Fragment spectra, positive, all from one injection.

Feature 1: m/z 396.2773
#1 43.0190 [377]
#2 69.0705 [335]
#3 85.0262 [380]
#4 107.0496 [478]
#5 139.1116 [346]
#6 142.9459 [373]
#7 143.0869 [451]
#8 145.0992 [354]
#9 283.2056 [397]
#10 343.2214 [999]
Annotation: By mass alone: 107.0496 C7H7O+, 69.0705 C5H9+.

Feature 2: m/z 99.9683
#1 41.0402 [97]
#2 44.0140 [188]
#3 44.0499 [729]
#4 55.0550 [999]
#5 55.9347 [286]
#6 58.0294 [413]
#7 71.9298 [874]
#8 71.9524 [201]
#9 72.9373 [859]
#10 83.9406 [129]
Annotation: No confident match or formula.

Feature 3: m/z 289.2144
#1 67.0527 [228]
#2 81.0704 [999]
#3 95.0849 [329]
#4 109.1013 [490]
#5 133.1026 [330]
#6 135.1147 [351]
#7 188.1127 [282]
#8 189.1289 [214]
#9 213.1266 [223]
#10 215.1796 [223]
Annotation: By mass alone: 109.1013 C8H13+, 95.0849 C7H11+, 81.0704 C6H9+.

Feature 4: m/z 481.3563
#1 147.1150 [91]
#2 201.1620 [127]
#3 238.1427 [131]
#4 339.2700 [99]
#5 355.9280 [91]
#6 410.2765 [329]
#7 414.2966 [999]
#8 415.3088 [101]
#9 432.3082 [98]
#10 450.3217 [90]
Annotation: No annotation.

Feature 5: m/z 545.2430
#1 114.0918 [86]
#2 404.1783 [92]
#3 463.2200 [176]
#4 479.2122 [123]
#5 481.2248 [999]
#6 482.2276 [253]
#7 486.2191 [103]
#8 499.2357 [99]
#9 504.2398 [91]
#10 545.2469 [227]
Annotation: Neutral losses: CH2O2 + H2O to 481.2248. By mass alone: 114.0918 C6H12NO+.

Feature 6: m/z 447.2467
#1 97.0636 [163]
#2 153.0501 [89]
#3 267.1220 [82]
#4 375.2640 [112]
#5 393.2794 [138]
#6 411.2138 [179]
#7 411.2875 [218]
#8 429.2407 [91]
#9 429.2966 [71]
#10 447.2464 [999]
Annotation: Unknown.

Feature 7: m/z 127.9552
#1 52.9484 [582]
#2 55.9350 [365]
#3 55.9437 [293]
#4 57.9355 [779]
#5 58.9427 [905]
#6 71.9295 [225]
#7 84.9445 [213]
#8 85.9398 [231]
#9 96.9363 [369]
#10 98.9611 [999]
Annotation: Likely inorganic or metal-containing ion. Estimated probability 0.80.

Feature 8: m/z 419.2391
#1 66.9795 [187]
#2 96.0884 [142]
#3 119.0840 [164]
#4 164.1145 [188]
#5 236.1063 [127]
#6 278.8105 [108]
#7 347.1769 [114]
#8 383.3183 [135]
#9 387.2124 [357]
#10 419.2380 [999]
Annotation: Neutral losses: CH4O to 387.2124.

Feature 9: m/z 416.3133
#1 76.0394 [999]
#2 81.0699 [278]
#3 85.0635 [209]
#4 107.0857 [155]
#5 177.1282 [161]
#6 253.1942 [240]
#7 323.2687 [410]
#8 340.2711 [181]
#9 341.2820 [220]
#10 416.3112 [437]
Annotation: Likely Glycolithocholic acid, CC(CCC(=O)NCC(=O)O)C1CCC2C3CCC4CC(O)CCC4(C)C3CCC12C or a close isomer (C26H43NO4, [M+H-H2O]+). Class: Steroids and steroid derivatives. Estimated probability 0.88.
Peak formulas, by exact mass: 76.0394 C2H6NO2+ | 81.0699 C6H9+ | 85.0635 C5H9O+ | 107.0857 C8H11+ | 177.1282 C12H17O+ | 253.1942 C19H25+ | 341.2820 C24H37O+ | 416.3112 precursor

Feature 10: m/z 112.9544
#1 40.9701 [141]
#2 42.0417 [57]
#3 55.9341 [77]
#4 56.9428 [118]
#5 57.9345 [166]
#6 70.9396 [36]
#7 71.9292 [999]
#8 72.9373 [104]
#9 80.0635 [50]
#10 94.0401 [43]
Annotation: Likely inorganic or metal-containing ion. Estimated probability 0.80.

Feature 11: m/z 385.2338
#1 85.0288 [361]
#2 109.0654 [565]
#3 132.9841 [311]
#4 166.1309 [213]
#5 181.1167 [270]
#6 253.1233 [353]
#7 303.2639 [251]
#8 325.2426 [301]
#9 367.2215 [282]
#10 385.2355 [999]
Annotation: Neutral losses: H2O to 367.2215. Candidate ion formulas, none certain: C19H33N2O6+ 0.55. If right, neutral C19H32N2O6, [M+H]+. If C19H33N2O6+: peaks explained: 367.2215 C19H31N2O5+, 253.1233 C17H17O2+, 181.1167 C6H17N2O4+, 109.0654 C7H9O+, 85.0288 C4H5O2+.

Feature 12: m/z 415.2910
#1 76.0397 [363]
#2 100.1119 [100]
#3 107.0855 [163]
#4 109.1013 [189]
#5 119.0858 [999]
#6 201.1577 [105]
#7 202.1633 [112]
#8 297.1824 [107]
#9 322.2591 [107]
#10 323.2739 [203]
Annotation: By mass alone: 119.0858 C9H11+, 109.1013 C8H13+, 107.0855 C8H11+, 100.1119 C6H14N+, 76.0397 C2H6NO2+.

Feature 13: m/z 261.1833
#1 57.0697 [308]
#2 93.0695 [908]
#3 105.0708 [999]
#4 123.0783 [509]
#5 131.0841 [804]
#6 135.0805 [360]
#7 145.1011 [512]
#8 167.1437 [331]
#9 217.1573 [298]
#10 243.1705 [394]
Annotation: Tentative composition C17H25O2+. Estimated probability 0.54.
Peak formulas, by exact mass: 57.0697 C4H9+ | 93.0695 C7H9+ | 105.0708 C8H9+ | 131.0841 C10H11+ | 135.0805 C9H11O+ | 145.1011 C11H13+ | 167.1437 C11H19O+ | 217.1573 C15H21O+

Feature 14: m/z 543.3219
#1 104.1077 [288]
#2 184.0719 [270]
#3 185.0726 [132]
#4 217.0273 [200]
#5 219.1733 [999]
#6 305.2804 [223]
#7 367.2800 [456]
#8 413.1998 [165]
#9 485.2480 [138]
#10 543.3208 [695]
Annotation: By mass alone: 104.1077 C5H14NO+.

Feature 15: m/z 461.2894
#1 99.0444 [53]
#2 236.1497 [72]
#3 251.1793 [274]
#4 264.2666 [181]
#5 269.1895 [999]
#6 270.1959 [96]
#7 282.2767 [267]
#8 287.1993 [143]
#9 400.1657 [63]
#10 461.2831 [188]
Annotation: Tentative composition C27H41O6+. Class: Steroids and steroid derivatives. Estimated probability 0.57.
Peak formulas, by exact mass: 99.0444 C5H7O2+ | 251.1793 C19H23+ | 269.1895 C19H25O+ | 287.1993 C19H27O2+

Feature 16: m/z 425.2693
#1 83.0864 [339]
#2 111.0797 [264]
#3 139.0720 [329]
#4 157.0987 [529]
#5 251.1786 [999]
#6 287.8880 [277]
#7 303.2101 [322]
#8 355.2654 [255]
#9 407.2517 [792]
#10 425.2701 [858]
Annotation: Tentative composition C27H37O4+.

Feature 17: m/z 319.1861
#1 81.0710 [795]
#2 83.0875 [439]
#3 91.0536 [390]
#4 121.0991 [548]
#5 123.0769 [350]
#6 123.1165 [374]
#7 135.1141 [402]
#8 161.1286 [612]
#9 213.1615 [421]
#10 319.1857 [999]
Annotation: By mass alone: 123.1165 C9H15+, 91.0536 C7H7+, 81.0710 C6H9+.

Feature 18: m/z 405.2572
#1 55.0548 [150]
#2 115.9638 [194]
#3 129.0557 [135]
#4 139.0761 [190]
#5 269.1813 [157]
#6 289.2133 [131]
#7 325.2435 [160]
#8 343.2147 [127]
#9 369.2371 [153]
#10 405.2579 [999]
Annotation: Neutral losses: 2 H2O to 369.2371. By mass alone: 55.0548 C4H7+.

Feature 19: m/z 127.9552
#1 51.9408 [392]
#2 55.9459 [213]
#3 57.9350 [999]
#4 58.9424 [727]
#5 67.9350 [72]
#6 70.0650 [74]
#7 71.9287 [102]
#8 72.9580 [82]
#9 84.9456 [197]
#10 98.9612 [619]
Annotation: Likely inorganic or metal-containing ion. Estimated probability 0.80.

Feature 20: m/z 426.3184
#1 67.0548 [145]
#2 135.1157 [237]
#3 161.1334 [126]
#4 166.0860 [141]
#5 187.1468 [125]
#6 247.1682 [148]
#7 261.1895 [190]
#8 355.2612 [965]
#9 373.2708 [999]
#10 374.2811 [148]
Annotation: By mass alone: 161.1334 C12H17+, 67.0548 C5H7+.

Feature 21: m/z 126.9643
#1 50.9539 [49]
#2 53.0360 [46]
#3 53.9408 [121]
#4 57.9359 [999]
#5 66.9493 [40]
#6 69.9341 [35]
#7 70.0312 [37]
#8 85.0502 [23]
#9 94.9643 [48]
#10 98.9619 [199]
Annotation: Likely inorganic or metal-containing ion. Estimated probability 0.80.

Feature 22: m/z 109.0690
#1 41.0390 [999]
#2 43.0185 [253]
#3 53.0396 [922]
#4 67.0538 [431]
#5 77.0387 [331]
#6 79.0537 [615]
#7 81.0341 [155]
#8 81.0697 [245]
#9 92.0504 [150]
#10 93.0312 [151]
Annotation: Unassigned.

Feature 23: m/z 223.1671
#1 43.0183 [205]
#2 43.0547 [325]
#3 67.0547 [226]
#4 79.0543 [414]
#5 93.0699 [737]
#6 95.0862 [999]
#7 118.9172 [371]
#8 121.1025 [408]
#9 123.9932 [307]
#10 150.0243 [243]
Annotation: By mass alone: 43.0547 C3H7+, 43.0183 C2H3O+.

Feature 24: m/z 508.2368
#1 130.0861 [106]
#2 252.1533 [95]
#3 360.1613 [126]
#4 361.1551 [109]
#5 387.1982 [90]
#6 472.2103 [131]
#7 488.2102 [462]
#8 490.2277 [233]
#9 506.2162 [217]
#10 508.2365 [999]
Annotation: Neutral losses: H2O to 490.2277.

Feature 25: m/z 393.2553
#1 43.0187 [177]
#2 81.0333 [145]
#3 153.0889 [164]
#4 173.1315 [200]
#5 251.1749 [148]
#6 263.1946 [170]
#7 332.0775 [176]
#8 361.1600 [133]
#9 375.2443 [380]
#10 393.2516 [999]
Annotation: Neutral losses: H2O to 375.2443. By mass alone: 43.0187 C2H3O+.

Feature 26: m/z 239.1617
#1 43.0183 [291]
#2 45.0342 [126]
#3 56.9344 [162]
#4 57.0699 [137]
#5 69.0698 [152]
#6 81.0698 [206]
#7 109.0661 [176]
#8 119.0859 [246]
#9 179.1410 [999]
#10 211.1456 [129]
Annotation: Neutral losses: C2H4O2 to 179.1410. By mass alone: 69.0698 C5H9+, 57.0699 C4H9+, 45.0342 C2H5O+, 43.0183 C2H3O+.

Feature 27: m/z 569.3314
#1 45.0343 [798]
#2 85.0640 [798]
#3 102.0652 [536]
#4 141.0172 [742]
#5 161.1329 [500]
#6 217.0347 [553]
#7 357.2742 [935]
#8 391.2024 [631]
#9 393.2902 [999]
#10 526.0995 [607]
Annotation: By mass alone: 161.1329 C12H17+, 102.0652 C3H8N3O+, 45.0343 C2H5O+.

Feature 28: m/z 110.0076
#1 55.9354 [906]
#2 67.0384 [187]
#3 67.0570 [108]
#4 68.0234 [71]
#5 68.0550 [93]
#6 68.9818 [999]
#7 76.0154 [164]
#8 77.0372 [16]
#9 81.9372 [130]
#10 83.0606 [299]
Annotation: No confident match or formula.

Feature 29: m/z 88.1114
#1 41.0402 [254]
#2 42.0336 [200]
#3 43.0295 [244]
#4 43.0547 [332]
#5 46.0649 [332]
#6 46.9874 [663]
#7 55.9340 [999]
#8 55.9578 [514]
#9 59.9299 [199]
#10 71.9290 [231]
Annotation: Tentative composition C5H14N+. The call may need more than this one scan. Much of the strong signal is not assigned to this ion.

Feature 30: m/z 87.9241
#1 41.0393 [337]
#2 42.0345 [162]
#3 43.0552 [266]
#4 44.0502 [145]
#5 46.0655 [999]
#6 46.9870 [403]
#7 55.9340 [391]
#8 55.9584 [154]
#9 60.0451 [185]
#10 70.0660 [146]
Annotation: Not annotated.

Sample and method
Species: Homo sapiens
Mass spectrometer: 6545 Q-TOF LC/MS
Study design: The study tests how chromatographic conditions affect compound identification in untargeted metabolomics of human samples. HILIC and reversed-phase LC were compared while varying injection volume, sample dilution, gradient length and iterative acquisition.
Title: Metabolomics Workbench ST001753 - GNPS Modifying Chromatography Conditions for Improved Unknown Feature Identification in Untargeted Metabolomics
